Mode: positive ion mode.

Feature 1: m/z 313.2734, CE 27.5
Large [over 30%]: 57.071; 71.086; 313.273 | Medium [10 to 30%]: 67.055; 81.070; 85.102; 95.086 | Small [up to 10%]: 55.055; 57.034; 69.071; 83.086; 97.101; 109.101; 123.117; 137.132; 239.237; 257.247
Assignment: Probably MG 16:0, C19H38O4, as [M+H-H2O]+. Estimated probability 0.84.
Peak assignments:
- 313.273: C19H37O3+ (precursor)
- 257.247: C16H33O2+
- 239.237: C16H31O+
- 137.132: C10H17+
- 123.117: C9H15+
- 109.101: C8H13+
- 97.101: C7H13+
- 95.086: C7H11+
- 85.102: C6H13+
- 83.086: C6H11+
- 81.070: C6H9+
- 71.086: C5H11+
- 69.071: C5H9+
- 67.055: C5H7+
- 57.071: C4H9+
- 57.034: C3H5O+
- 55.055: C4H7+

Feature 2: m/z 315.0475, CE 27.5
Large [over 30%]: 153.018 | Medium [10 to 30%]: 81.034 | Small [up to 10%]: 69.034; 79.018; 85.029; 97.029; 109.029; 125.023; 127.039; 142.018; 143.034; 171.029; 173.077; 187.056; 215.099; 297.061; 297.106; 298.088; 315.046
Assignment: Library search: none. Tentative formulas, best first: C9H16O10P+, score 0.66. Top candidate: [M+H]+ of C9H15O10P. Assuming C9H16O10P+: peaks explained: 153.018 C7H5O4+, 143.034 C6H7O4+, 127.039 C6H7O3+, 125.023 C6H5O3+, 109.029 C6H5O2+, 97.029 C5H5O2+, 85.029 C4H5O2+, 81.034 C5H5O+, 69.034 C4H5O+.

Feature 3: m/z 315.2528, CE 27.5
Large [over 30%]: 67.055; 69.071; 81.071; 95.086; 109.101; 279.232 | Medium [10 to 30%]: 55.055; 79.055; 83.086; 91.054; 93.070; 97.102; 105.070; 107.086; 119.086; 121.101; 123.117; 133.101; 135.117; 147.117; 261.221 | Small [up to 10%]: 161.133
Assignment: Likely formula C18H34O4 ([M+H]+, ion C18H35O4+). Estimated probability 0.82.
Peak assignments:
- 279.232: C18H31O2+
- 261.221: C18H29O+
- 161.133: C12H17+
- 147.117: C11H15+
- 135.117: C10H15+
- 133.101: C10H13+
- 123.117: C9H15+
- 121.101: C9H13+
- 119.086: C9H11+
- 109.101: C8H13+
- 107.086: C8H11+
- 105.070: C8H9+
- 97.102: C7H13+
- 95.086: C7H11+
- 93.070: C7H9+
- 91.054: C7H7+
- 83.086: C6H11+
- 81.071: C6H9+
- 79.055: C6H7+
- 69.071: C5H9+
- 67.055: C5H7+
- 55.055: C4H7+

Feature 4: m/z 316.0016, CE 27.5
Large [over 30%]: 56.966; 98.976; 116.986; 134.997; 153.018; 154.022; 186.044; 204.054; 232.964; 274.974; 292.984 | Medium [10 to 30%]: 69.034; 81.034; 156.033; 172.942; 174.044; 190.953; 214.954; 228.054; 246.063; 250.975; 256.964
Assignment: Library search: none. Formula: undetermined. By mass alone: 81.034 C5H5O+, 69.034 C4H5O+.

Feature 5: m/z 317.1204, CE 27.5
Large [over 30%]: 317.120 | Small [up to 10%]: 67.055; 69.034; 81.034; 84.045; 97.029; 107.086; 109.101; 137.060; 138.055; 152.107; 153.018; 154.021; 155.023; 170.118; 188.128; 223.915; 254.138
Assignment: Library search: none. Formula: undetermined. By mass alone: 170.118 C9H16NO2+, 152.107 C9H14NO+, 138.055 C7H8NO2+, 109.101 C8H13+, 107.086 C8H11+, 97.029 C5H5O2+, 84.045 C4H6NO+, 81.034 C5H5O+, 67.055 C5H7+. Commonly read as 84.045 (glutamate or glutamine fragment), though other structures fit.

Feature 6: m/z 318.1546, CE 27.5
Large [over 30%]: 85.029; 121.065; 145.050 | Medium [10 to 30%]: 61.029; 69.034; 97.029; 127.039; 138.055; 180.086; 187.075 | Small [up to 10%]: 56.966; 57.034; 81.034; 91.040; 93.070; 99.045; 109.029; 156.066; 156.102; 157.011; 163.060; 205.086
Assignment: Tentatively Salidroside, OCC1OC(OCCc2ccc(O)cc2)C(O)C(O)C1O or a related isomer (C14H20O7, [M+NH4]+). Estimated probability 0.67.
Chance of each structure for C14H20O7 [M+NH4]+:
- Salidroside, OCC1OC(OCCc2ccc(O)cc2)C(O)C(O)C1O 0.67
- OCCc1ccc(OC2OC(CO)C(O)C(O)C2O)cc1 0.09
- not listed 0.24
Peak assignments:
- 205.086: C12H13O3+
- 187.075: C12H11O2+
- 180.086: C6H14NO5+
- 163.060: C6H11O5+
- 156.102: C8H14NO2+
- 156.066: C7H10NO3+
- 145.050: C6H9O4+
- 127.039: C6H7O3+
- 121.065: C8H9O+
- 109.029: C6H5O2+
- 99.045: C5H7O2+
- 97.029: C5H5O2+
- 93.070: C7H9+
- 91.040: C3H7O3+
- 85.029: C4H5O2+
- 81.034: C5H5O+
- 69.034: C4H5O+
- 61.029: C2H5O2+
- 57.034: C3H5O+

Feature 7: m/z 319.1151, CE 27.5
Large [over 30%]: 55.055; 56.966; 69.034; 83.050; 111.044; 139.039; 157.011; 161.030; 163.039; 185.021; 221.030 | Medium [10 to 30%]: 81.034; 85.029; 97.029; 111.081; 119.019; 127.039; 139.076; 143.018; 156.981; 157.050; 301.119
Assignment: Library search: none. Formula: undetermined. By mass alone: 127.039 C6H7O3+, 111.081 C7H11O+, 111.044 C6H7O2+, 97.029 C5H5O2+, 85.029 C4H5O2+, 83.050 C5H7O+, 81.034 C5H5O+, 69.034 C4H5O+.

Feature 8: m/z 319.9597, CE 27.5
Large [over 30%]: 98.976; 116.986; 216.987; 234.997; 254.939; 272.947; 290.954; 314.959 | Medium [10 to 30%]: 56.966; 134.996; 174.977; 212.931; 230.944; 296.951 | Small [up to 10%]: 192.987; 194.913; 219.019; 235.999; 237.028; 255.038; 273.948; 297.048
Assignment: Likely inorganic or metal-containing ion. Estimated probability 0.80.

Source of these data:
Organism listed for the study: Stachyurus yunnanensis
Mass spectrometer: Q Exactive
Title: Reference metabolome of Stachyurus yunnanensis, several tissues, redundant spectra removed
